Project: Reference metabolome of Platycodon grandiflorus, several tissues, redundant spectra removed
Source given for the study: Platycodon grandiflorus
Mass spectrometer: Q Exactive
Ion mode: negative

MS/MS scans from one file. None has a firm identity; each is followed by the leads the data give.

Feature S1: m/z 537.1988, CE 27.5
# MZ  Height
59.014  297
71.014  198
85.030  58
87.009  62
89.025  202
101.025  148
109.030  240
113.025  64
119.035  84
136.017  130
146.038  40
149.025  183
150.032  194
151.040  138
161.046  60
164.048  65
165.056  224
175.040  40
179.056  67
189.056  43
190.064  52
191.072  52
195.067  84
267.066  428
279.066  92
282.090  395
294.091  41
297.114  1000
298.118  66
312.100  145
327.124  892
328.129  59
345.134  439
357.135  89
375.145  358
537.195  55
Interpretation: [M-H]- of C26H34O12; a weak lead is COc1cc(C2OCC(C(O)c3ccc(OC4OC(CO)C(O)C(O)C4O)c(OC)c3)C2CO)ccc1O or something close to it. Class: Lignan glycosides.
Possible structures for C26H34O12 [M-H]- (probability): COc1cc(C(O)C2COC(c3ccc(OC4OC(CO)C(O)C(O)C4O)c(OC)c3)C2CO)ccc1O, p=0.30; COc1cc(C2OCC(C(O)c3ccc(OC4OC(CO)C(O)C(O)C4O)c(OC)c3)C2CO)ccc1O, p=0.15; olivil 4-O-glucopyranoside, COc1cc(CC2(O)COC(c3ccc(OC4OC(CO)C(O)C(O)C4O)c(OC)c3)C2CO)ccc1O, p=0.03; other, p=0.52
Annotated peaks: 59.014 C2H3O2-; 71.014 C3H3O2-; 85.030 C4H5O2-; 87.009 C3H3O3-; 89.025 C3H5O3-; 101.025 C4H5O3-; 109.030 C6H5O2-; 113.025 C5H5O3-; 119.035 C4H7O4-; 136.017 C7H4O3-•; 149.025 C8H5O3-; 150.032 C8H6O3-•; 151.040 C8H7O3-; 161.046 C6H9O5-; 165.056 C9H9O3-; 175.040 C10H7O3-; 179.056 C6H11O6-; 189.056 C11H9O3-; 191.072 C11H11O3-; 195.067 C10H11O4-; 267.066 C16H11O4-; 279.066 C17H11O4-; 282.090 C17H14O4-•; 297.114 C18H17O4-; 312.100 C18H16O5-•; 327.124 C19H19O5-; 345.134 C19H21O6- loss of C7H12O6; 357.135 C20H21O6- loss of C6H12O6; 375.145 C20H23O7- loss of C6H10O5; 537.195 C26H33O12- precursor

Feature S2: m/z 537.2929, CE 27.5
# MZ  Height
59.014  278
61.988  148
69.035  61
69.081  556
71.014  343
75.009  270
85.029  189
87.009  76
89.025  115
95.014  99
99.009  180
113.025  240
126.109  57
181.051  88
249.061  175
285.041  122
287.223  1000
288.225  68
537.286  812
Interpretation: By mass alone: 113.025 C5H5O3-, 99.009 C4H3O3-, 95.014 C5H3O2-, 89.025 C3H5O3-, 87.009 C3H3O3-, 85.029 C4H5O2-, 75.009 C2H3O3-, 71.014 C3H3O2-, 69.035 C4H5O-, 59.014 C2H3O2-.

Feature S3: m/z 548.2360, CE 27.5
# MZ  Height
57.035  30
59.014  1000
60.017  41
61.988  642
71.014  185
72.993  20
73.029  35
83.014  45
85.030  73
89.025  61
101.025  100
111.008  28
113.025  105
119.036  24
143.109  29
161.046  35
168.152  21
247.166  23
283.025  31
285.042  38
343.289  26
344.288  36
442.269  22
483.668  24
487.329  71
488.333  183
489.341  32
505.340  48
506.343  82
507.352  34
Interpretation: Best ion formula, uncertain: C24H38NO13-.
Annotated peaks: 59.014 C2H3O2-; 71.014 C3H3O2-; 83.014 C4H3O2-; 85.030 C4H5O2-; 89.025 C3H5O3-; 101.025 C4H5O3-; 113.025 C5H5O3-

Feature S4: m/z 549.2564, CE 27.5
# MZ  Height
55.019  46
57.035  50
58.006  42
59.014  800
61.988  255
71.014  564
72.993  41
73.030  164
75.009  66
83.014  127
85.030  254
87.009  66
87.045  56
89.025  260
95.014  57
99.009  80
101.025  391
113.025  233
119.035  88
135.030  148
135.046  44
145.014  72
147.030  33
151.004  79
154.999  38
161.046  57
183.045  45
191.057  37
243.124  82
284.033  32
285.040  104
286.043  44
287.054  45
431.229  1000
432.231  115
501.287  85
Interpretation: Ranked ion formulas (unconfirmed): C26H37N4O9-, score 0.13. By mass alone: 119.035 C4H7O4-, 113.025 C5H5O3-, 101.025 C4H5O3-, 99.009 C4H3O3-, 95.014 C5H3O2-, 89.025 C3H5O3-, 87.045 C4H7O2-, 87.009 C3H3O3-, 85.030 C4H5O2-, 83.014 C4H3O2-, 75.009 C2H3O3-, 73.030 C3H5O2-, 71.014 C3H3O2-, 59.014 C2H3O2-.

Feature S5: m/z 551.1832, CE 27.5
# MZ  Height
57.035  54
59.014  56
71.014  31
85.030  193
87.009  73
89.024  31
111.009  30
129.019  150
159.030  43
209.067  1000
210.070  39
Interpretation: Ranked ion formulas (unconfirmed): C32H27N2O7-, score 0.25. By mass alone: 129.019 C5H5O4-, 87.009 C3H3O3-, 85.030 C4H5O2-, 59.014 C2H3O2-, 57.035 C3H5O-.

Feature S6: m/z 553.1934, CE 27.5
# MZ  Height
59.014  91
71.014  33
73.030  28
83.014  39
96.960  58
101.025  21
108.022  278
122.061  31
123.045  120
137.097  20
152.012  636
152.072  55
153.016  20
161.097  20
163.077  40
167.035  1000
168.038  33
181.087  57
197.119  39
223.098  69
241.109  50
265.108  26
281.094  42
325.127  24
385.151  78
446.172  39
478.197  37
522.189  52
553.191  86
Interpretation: By mass alone: 152.072 C8H10NO2-, 123.045 C7H7O2-, 59.014 C2H3O2-.

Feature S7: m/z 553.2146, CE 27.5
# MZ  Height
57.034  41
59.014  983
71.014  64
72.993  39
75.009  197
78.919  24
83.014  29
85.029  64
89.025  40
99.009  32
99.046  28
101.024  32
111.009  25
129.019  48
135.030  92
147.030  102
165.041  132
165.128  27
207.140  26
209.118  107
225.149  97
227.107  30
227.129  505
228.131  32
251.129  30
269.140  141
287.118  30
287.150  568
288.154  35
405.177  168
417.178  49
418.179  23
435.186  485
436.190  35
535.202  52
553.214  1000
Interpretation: Best ion formula, uncertain: C23H37O15-.
Annotated peaks: 57.034 C3H5O-; 59.014 C2H3O2-; 71.014 C3H3O2-; 75.009 C2H3O3-; 85.029 C4H5O2-; 89.025 C3H5O3-; 129.019 C5H5O4-; 135.030 C4H7O5-; 147.030 C5H7O5-; 165.041 C5H9O6-; 209.118 C12H17O3-; 227.129 C12H19O4-; 269.140 C14H21O5-; 287.150 C14H23O6-; 405.177 C18H29O10- loss of C5H8O5; 417.178 C19H29O10- loss of C4H8O5; 553.214 C23H37O15- precursor

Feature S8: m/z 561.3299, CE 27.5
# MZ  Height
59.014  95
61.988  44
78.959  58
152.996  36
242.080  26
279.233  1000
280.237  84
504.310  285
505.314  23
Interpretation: Best ion formula, uncertain: C27H50N2O8P-.
Possible structures for C27H51N2O8P [M-H]- (probability): CCCCCC=CCC=CCCCCCCCC(=O)OCC(COP(=O)(O)OCCN(C)C)OC(=O)NC (in silico), p=0.13; other, p=0.87
Annotated peaks: 59.014 C2H3O2-; 78.959 O3P-; 279.233 C18H31O2-; 504.310 C25H47NO7P- loss of C2H3NO

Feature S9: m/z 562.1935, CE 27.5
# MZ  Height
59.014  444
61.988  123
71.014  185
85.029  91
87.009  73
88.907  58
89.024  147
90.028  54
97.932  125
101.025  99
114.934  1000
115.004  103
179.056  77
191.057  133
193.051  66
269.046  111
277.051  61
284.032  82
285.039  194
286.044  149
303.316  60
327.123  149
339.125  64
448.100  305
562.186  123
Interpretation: By mass alone: 115.004 C4H3O4-, 101.025 C4H5O3-, 89.024 C3H5O3-, 87.009 C3H3O3-, 85.029 C4H5O2-, 71.014 C3H3O2-, 59.014 C2H3O2-.

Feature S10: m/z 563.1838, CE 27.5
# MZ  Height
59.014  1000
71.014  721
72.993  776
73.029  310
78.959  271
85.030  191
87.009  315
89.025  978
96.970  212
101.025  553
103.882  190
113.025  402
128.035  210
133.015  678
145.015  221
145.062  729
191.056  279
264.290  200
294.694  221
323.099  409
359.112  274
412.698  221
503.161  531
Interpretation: Best ion formula, uncertain: C20H35O18-.
Annotated peaks: 59.014 C2H3O2-; 71.014 C3H3O2-; 72.993 C2HO3-; 73.029 C3H5O2-; 85.030 C4H5O2-; 87.009 C3H3O3-; 89.025 C3H5O3-; 101.025 C4H5O3-; 113.025 C5H5O3-; 133.015 C4H5O5-; 145.015 C5H5O5-; 191.056 C7H11O6-; 323.099 C12H19O10-

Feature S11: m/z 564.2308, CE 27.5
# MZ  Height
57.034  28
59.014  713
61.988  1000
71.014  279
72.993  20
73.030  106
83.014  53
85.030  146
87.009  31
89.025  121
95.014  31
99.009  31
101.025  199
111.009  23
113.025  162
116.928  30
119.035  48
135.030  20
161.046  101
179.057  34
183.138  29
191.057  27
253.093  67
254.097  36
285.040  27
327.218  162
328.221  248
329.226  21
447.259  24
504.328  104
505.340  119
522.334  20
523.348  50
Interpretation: By mass alone: 113.025 C5H5O3-, 101.025 C4H5O3-, 89.025 C3H5O3-, 85.030 C4H5O2-, 83.014 C4H3O2-, 73.030 C3H5O2-, 71.014 C3H3O2-, 59.014 C2H3O2-.

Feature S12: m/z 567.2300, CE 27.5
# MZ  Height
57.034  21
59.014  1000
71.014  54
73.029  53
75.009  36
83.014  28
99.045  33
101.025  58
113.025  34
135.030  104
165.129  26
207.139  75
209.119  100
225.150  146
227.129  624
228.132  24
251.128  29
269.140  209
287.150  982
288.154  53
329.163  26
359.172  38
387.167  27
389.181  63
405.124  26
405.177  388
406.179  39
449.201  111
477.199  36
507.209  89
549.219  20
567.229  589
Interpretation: Mass differences fit C6H10O5 to 405.177. By mass alone: 101.025 C4H5O3-, 73.029 C3H5O2-, 71.014 C3H3O2-, 59.014 C2H3O2-.

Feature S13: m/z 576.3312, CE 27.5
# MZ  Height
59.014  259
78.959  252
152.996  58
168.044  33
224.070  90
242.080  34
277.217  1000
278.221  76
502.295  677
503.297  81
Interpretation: C28H51NO9P-; most likely C26H48NO7P as [M+CH3COO]-. No structure assigned. Class: Glycerophospholipids.
Annotated peaks: 59.014 C2H3O2-; 78.959 O3P-; 152.996 C3H6O5P-; 224.070 C7H15NO5P-; 277.217 C18H29O2-; 502.295 C25H45NO7P- loss of C3H6O2

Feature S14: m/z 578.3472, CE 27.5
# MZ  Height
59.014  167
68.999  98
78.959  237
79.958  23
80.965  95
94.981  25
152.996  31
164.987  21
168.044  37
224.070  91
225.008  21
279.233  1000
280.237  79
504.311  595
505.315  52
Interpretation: Likely the lipid LPC 18:2 (C26H50NO7P, [M+CH3COO]-).
Annotated peaks: 59.014 C2H3O2-; 68.999 C3HO2-; 78.959 O3P-; 224.070 C7H15NO5P-; 279.233 C18H31O2-; 504.311 C25H47NO7P- loss of C3H6O2

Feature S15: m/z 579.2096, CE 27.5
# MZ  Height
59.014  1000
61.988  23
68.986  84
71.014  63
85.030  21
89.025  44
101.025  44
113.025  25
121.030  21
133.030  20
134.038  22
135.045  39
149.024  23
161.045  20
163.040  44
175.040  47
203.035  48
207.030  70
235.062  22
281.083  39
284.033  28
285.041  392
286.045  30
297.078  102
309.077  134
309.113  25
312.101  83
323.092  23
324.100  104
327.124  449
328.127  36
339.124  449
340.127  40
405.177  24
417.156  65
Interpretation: Likely Dehydrodiconiferyl alcohol 4-O-beta-D-glucopyranoside, COc1cc(C2Oc3c(OC)cc(C=CCO)cc3C2CO)ccc1OC1OC(CO)C(O)C(O)C1O or a close isomer (C26H32O11, [M+CH3COO]-).
Possible structures for C26H32O11 [M+CH3COO]- (probability): Dehydrodiconiferyl alcohol 4-O-beta-D-glucopyranoside, COc1cc(C2Oc3c(OC)cc(C=CCO)cc3C2CO)ccc1OC1OC(CO)C(O)C(O)C1O, p=0.35; COc1cc(C2Oc3c(OC)cc(C=CCO)cc3C2COC2OC(CO)C(O)C(O)C2O)ccc1O, p=0.10; COc1cc(C2Oc3c(OC)cc(C=CCOC4OC(CO)C(O)C(O)C4O)cc3C2CO)ccc1O, p=0.10; COc1cc(C2Oc3c(OC)cc(C4(O)CC4)cc3C2CO)ccc1OC1OC(CO)C(O)C(O)C1O, p=0.04; other, p=0.41
Annotated peaks: 59.014 C2H3O2-; 71.014 C3H3O2-; 89.025 C3H5O3-; 101.025 C4H5O3-; 163.040 C9H7O3-; 175.040 C10H7O3-; 203.035 C11H7O4-; 207.030 C10H7O5-; 285.041 C15H9O6-; 297.078 C17H13O5-; 309.077 C18H13O5-; 327.124 C19H19O5-; 339.124 C20H19O5-; 417.156 C22H25O8- loss of C6H10O5

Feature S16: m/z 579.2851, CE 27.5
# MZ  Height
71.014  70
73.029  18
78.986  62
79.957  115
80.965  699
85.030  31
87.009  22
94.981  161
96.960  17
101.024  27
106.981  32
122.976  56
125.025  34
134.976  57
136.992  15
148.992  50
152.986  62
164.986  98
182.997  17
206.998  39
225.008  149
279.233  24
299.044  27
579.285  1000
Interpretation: Likely the lipid SQMG 18:2 (C27H48O11S, [M-H]-).
Annotated peaks: 71.014 C3H3O2-; 78.986 CH3O2S-; 80.965 HO3S-; 85.030 C4H5O2-; 94.981 CH3O3S-; 106.981 C2H3O3S-; 122.976 C2H3O4S-; 125.025 C6H5O3-; 134.976 C3H3O4S-; 148.992 C4H5O4S-; 152.986 C3H5O5S-; 164.986 C4H5O5S-; 206.998 C6H7O6S-; 225.008 C6H9O7S-; 579.285 C27H47O11S- precursor
